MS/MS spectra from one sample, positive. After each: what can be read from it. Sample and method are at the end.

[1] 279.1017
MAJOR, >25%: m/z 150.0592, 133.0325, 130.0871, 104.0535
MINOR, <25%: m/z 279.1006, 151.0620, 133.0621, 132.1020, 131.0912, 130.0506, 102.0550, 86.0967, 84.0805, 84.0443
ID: [M+H]+ of C10H18N2O5S; a weak lead is gamma-Glutamylmethionine, CSCCC(NC(=O)CCC(N)C(=O)O)C(=O)O or something close to it. Class: Carboxylic acids and derivatives. Confidence 0.69. RT 557 s. Collision energy 20.
Assigned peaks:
84.0443 C4H6NO+
84.0805 C5H10N+
102.0550 C4H8NO2+
104.0535 C4H10NS+
130.0506 C5H8NO3+
130.0871 C6H12NO2+
132.1020 C6H14NO2+
133.0325 C5H9O2S+
150.0592 C5H12NO2S+
279.1006 precursor
Candidates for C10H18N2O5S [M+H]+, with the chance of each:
0.41 gamma-Glutamylmethionine, CSCCC(NC(=O)CCC(N)C(=O)O)C(=O)O
0.59 none of these

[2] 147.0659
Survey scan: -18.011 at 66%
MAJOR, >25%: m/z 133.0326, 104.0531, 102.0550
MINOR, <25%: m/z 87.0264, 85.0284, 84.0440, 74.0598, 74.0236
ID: Ion C6H11O4+, likely [M+H]+ of C6H10O4; structure open. Much of the strong signal is not assigned to this ion. RT 558 s. Collision energy 20.

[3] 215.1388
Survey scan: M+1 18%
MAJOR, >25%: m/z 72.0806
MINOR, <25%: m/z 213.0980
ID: Best ion formula, uncertain: C10H19N2O3+. Confidence 0.73. RT 561 s. Collision energy 20.
Assigned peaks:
72.0806 C4H10N+

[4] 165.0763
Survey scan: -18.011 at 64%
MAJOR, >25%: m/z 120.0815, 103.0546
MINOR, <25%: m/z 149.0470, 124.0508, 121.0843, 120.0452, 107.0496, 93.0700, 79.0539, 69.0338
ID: Not annotated. RT 562 s. Collision energy 20.

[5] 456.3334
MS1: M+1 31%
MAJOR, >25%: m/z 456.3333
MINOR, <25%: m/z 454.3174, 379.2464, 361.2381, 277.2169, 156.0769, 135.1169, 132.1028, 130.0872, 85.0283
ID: Best ion formula, uncertain: C25H46NO6+. This spectrum alone may not be enough to confirm it. Confidence 0.57. RT 562 s. Collision energy 20.
Assigned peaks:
85.0283 C4H5O2+
130.0872 C6H12NO2+
132.1028 C6H14NO2+
135.1169 C10H15+
277.2169 C18H29O2+
361.2381 C22H33O4+ loss of C3H13NO2
379.2464 C22H35O5+ loss of C3H11NO
456.3333 precursor

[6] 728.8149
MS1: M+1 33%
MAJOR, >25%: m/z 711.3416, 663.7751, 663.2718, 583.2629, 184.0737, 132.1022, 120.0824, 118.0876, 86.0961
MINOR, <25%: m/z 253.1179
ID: Likely multiply charged ion. Another ion of the same compound would help confirm this. Confidence 0.90. RT 567 s. Collision energy 20.

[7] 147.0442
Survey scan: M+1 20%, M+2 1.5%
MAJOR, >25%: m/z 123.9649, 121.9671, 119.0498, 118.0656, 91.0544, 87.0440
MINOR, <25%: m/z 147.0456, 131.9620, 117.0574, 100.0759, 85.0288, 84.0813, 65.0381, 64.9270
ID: Neutral losses: CO to 119.0498. By mass alone: 84.0813 C5H10N+. Commonly read as 84.0813 (lysine or pipecolate immonium), though other structures fit. RT 571 s. Collision energy 20.

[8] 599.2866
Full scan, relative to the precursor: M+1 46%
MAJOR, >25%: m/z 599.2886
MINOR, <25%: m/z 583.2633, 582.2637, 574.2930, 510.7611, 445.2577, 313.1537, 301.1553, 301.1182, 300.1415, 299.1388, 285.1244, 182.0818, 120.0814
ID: Best ion formula, uncertain: C34H39N4O6+. Confidence 0.76. RT 572 s. Collision energy 20.
Assigned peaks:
120.0814 C8H10N+
182.0818 C9H12NO3+
285.1244 C16H17N2O3+
300.1415 C21H18NO+
301.1553 C17H21N2O3+
582.2637 C34H36N3O6+ loss of NH3
599.2886 precursor

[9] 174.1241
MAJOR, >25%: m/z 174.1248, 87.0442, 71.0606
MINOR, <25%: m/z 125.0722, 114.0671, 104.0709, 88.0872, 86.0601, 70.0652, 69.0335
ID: Ion C7H16N3O2+, likely [M+H]+ of C7H15N3O2; structure open. Confidence 0.89. RT 574 s. Collision energy 20.
Assigned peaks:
69.0335 C4H5O+
70.0652 C4H8N+
71.0606 C3H7N2+
86.0601 C4H8NO+ loss of C3H8N2O
87.0442 C4H7O2+ loss of C3H9N3
88.0872 C3H10N3+ loss of C4H6O2
104.0709 C4H10NO2+ loss of C3H6N2
114.0671 C4H8N3O+ loss of C3H8O
125.0722 C6H9N2O+ loss of CH7NO
174.1248 precursor
Candidates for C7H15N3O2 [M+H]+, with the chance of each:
0.13 4-[[amino(dimethylamino)methylidene]amino]butanoic acid, CN(C)C(N)=NCCCC(=O)O
0.87 none of these

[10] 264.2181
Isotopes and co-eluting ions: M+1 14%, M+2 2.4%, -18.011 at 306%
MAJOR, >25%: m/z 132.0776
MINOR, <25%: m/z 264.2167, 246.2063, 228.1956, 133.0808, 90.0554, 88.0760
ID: Best ion formula, uncertain: C13H30NO4+. Another ion of the same compound would help confirm this. Confidence 0.73. RT 577 s. Collision energy 20.
Assigned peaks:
90.0554 C3H8NO2+
246.2063 C13H28NO3+ loss of H2O
264.2167 precursor

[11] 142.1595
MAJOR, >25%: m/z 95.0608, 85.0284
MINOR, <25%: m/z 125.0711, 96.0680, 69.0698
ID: Composition C9H20N+; not identified further. Much of the strong signal is not assigned to this ion. RT 578 s. Collision energy 20.

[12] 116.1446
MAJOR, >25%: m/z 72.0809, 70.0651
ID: Composition C7H18N+; not identified further. A better scan would help confirm this. Confidence 0.98. The spectrum may be mixed. RT 579 s. Collision energy 20.
Assigned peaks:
72.0809 C4H10N+ loss of C3H8
Candidates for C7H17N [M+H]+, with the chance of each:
0.28 Tuaminoheptane, CCCCCC(C)N
0.14 Heptylamine, CCCCCCCN
0.06 3,4-dimethylpentan-1-amine, CC(C)C(C)CCN
0.52 none of these

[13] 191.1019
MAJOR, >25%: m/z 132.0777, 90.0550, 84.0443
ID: Ion C7H15N2O4+, likely [M+H]+ of C7H14N2O4; structure open. Class: Carboxylic acids and derivatives. A better scan would help confirm this. Confidence 0.92. RT 583 s. Collision energy 20.
Assigned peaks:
84.0443 C4H6NO+
90.0550 C3H8NO2+
Candidates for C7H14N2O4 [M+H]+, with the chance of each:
0.37 n5-(2-hydroxyethyl)-l-glutamine, NC(CCC(=O)NCCO)C(=O)O
0.63 none of these

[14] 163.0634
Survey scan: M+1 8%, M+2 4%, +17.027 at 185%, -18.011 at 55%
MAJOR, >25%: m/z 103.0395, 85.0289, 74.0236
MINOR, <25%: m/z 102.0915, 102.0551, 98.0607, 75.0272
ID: Unassigned. RT 586 s. Collision energy 20.

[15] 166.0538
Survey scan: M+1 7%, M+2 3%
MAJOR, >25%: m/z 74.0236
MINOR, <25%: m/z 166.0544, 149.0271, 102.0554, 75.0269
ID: Likely Methionine sulfoxide, C[S+]([O-])CCC(N)C(=O)O (C5H11NO3S, [M+H]+). Class: Carboxylic acids and derivatives. Confidence 0.85. RT 589 s. Collision energy 20.
Assigned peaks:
74.0236 C2H4NO2+ loss of C3H8OS
102.0554 C4H8NO2+ (piece *CCC(N)C(=O)O)
149.0271 C5H9O3S+ loss of NH3
166.0544 precursor
Candidates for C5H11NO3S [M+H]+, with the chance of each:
0.85 Methionine sulfoxide, C[S+]([O-])CCC(N)C(=O)O
0.15 none of these

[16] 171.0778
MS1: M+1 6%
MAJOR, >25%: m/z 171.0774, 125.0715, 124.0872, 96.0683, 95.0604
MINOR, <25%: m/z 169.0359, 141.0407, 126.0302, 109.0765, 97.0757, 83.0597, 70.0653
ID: [M+H]+ of C7H10N2O3; best candidate, uncertain: 1-methyl-5-imidazolelactic acid, Cn1cncc1CC(O)C(=O)O. Class: Azoles. Confidence 0.58. RT 592 s. Collision energy 20.
Assigned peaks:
70.0653 C4H8N+
83.0597 C4H7N2+ loss of C3H4O3
95.0604 C5H7N2+ loss of C2H4O3
97.0757 C5H9N2+ loss of C2H2O3
109.0765 C6H9N2+ loss of CH2O3
125.0715 C6H9N2O+ loss of CH2O2
171.0774 precursor
Candidates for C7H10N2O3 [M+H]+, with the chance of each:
0.58 1-methyl-5-imidazolelactic acid, Cn1cncc1CC(O)C(=O)O
0.07 2-hydroxy-3-(1-methylimidazol-4-yl)propanoic acid, Cn1cnc(CC(O)C(=O)O)c1
0.35 none of these

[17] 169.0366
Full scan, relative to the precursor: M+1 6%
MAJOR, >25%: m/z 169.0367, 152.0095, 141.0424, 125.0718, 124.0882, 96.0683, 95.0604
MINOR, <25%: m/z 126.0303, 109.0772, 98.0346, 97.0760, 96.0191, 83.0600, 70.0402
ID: Composition C5H5N4O3+; not identified further. RT 594 s. Collision energy 20.

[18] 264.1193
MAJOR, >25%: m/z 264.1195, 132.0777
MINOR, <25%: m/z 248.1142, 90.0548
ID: [M+H]+ of C9H17N3O6; best candidate, uncertain: Creatine riboside, CN(CC(=O)O)C(N)=NC1OC(CO)C(O)C1O. Class: Carboxylic acids and derivatives. Confidence 0.52. RT 595 s. Collision energy 20.
Assigned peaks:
90.0548 C3H8NO2+
132.0777 C4H10N3O2+
264.1195 precursor
Candidates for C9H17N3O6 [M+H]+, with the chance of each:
0.52 Creatine riboside, CN(CC(=O)O)C(N)=NC1OC(CO)C(O)C1O
0.05 CN(CC(=O)OC(C=O)C(O)C(O)CO)C(=N)N
0.43 none of these

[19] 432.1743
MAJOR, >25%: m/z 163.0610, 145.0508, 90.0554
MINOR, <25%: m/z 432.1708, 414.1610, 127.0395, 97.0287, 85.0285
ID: Best ion formula, uncertain: C15H30NO13+. Confidence 0.58. RT 598 s. Collision energy 20.
Assigned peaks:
85.0285 C4H5O2+
97.0287 C5H5O2+
127.0395 C6H7O3+
145.0508 C6H9O4+
163.0610 C6H11O5+
414.1610 C15H28NO12+ loss of H2O
432.1708 precursor

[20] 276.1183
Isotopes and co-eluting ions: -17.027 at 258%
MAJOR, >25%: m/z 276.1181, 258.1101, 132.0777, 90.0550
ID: Best ion formula, uncertain: C10H18N3O6+. Another ion of the same compound would help confirm this. Confidence 0.78. RT 599 s. Collision energy 20.
Assigned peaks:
90.0550 C3H8NO2+
132.0777 C4H10N3O2+
258.1101 C10H16N3O5+ loss of H2O
276.1181 precursor

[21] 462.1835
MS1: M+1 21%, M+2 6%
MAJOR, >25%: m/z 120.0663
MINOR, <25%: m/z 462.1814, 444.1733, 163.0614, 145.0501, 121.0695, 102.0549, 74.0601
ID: Tentative formulas, best first: C16H32NO14+, score 0.73; C20H32NO9S+, score 0.21. Under C16H32NO14+: fragments: 120.0663 C4H10NO3+, 102.0549 C4H8NO2+, 74.0601 C3H8NO+. RT 600 s. Collision energy 20.

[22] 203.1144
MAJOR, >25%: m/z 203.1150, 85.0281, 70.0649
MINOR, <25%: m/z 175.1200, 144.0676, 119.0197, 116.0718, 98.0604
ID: Best ion formula, uncertain: C7H15N4O3+. Class: Carboxylic acids and derivatives. Confidence 0.58. The spectrum may be mixed. RT 602 s. Collision energy 20.
Assigned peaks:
70.0649 C4H8N+
85.0281 C4H5O2+
98.0604 C5H8NO+
116.0718 C5H10NO2+ loss of C2H5N3O
175.1200 C6H15N4O2+ loss of CO
203.1150 precursor

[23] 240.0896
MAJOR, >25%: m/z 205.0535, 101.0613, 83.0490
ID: Best ion formula, uncertain: C8H18NO5S+. Confidence 0.72. RT 608 s. Collision energy 20.
Assigned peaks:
83.0490 C5H7O+
101.0613 C5H9O2+
205.0535 C8H13O4S+ loss of H2O + NH3

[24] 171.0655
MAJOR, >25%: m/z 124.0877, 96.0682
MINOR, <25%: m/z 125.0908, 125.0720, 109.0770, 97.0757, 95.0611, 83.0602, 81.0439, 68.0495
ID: By mass alone: 95.0611 C5H7N2+. RT 623 s. Collision energy 20.

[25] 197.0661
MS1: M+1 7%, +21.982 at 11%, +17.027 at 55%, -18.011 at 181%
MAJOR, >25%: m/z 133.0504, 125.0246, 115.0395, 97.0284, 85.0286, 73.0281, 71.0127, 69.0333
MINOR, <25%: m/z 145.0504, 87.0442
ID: [M+H]+ of C6H12O7; probably Gluconic acid, O=C(O)C(O)C(O)C(O)C(O)CO or a near isomer. Class: Organooxygen compounds. Confidence 0.82. RT 630 s. Collision energy 20.
Assigned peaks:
69.0333 C4H5O+
71.0127 C3H3O2+
73.0281 C3H5O2+
85.0286 C4H5O2+
87.0442 C4H7O2+
97.0284 C5H5O2+
115.0395 C5H7O3+ loss of CH6O4
125.0246 C6H5O3+ loss of H8O4
133.0504 C5H9O4+ loss of CH2O2 + H2O
Candidates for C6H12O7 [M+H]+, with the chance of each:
0.82 Gluconic acid, O=C(O)C(O)C(O)C(O)C(O)CO
0.18 none of these

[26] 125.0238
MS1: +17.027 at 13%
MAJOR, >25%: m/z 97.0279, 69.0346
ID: Composition C6H5O3+; not identified further. Possibly formed in the source. Confidence 0.94. RT 631 s. Collision energy 20.
Assigned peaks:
69.0346 C4H5O+ loss of C2O2
97.0279 C5H5O2+ loss of CO

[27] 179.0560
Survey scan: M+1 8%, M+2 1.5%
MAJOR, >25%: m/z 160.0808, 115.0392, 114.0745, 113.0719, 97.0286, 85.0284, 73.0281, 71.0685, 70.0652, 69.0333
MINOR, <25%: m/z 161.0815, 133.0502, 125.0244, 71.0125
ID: Neutral losses: CH2O2 to 133.0502, 3 H2O to 125.0244, CH2O2 + H2O to 115.0392. By mass alone: 73.0281 C3H5O2+, 71.0125 C3H3O2+. RT 633 s. Collision energy 20.

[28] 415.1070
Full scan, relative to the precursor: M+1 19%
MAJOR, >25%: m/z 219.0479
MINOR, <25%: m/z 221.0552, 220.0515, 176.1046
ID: Tentative formulas, best first: C19H19N4O5S+, score 0.11. RT 634 s. Collision energy 20.

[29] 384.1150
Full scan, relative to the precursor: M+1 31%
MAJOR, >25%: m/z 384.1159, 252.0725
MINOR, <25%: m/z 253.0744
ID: [M+H]+ of C14H17N5O8; a weak lead is S-N6-succinyladenosine, O=C(O)CC(Nc1ncnc2c1ncn2C1OC(CO)C(O)C1O)C(=O)O or something close to it. A better scan would help confirm this. Confidence 0.67. RT 635 s. Collision energy 20.
Candidates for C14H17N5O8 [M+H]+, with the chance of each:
0.14 S-N6-succinyladenosine, O=C(O)CC(Nc1ncnc2c1ncn2C1OC(CO)C(O)C1O)C(=O)O
0.86 none of these

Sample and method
Organism or sample type: Homo sapiens
Mass spectrometer: Bruker Impact II QqTOF
Study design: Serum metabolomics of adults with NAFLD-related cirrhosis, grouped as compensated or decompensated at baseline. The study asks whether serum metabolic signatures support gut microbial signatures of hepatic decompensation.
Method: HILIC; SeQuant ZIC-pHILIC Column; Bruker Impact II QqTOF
Clinical group: decompensated NAFLD-related cirrhosis
Material: serum
Sample: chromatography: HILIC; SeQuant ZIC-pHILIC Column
Project: Cirrhosis-related metabolomics study
